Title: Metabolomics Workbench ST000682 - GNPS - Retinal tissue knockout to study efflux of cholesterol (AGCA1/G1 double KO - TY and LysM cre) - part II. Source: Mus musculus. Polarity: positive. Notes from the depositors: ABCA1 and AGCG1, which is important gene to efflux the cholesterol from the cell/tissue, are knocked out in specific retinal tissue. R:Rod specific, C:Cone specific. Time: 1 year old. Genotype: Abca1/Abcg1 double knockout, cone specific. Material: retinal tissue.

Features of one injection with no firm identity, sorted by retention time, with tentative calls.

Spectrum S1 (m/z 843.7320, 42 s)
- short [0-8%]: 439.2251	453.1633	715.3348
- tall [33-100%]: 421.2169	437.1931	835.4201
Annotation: Best ion formula, uncertain: C49H100N2O6P+.

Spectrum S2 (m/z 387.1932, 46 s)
- short [0-8%]: 83.0509	133.0645 [C9H9O+]	227.0454	231.0786	313.1203
- medium [8-33%]: 275.0677 [C13H11N2O5+]	314.1212	370.1832
- tall [33-100%]: 175.0141	331.1285 [C17H19N2O5+ (loss of C4H8)]	387.1914 [precursor]
Annotation: Best ion formula, uncertain: C21H27N2O5+. This scan alone may not settle the call. (p = 0.60)

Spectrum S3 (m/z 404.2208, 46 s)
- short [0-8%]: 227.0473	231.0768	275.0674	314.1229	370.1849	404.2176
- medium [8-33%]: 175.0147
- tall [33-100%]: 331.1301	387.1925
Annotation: Likely metal adduct ion. (p = 0.57)
